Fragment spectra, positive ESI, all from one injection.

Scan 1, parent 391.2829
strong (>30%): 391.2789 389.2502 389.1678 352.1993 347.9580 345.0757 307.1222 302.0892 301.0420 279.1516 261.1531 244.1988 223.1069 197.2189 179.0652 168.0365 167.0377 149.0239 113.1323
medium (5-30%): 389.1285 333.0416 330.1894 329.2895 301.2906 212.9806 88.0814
Ion formula probably C24H39O4+. Some main peaks are unassigned, so the spectrum may be mixed. Retention 97 s.

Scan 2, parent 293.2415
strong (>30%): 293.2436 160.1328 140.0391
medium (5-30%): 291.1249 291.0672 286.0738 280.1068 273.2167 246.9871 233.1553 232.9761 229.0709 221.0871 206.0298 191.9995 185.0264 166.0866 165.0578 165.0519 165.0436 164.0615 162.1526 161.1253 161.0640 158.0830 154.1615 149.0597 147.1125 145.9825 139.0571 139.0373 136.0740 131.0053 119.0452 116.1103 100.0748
Tentatively Edetol, CC(O)CN(CCN(CC(C)O)CC(C)O)CC(C)O (C14H32N2O4, [M+H]+). Some main peaks are unassigned, so the spectrum may be mixed. Retention 103 s.

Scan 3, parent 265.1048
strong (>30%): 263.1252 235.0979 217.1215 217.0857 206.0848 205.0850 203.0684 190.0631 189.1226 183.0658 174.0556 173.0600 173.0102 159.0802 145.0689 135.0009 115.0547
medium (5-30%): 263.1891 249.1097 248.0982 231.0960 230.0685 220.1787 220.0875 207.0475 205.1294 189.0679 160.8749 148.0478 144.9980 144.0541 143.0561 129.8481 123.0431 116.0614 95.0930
Ion formula probably C14H17O5+. This scan alone may not settle the call. Some main peaks are unassigned, so the spectrum may be mixed. Retention 223 s.

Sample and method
Source: Homo sapiens
Acquired on: maXis
Preparation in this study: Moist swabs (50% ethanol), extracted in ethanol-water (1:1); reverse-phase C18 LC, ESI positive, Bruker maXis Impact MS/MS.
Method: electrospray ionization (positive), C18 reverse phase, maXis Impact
Material: skin swab
Extract: ethanol-water (1:1)
Clinical group: healthy
Data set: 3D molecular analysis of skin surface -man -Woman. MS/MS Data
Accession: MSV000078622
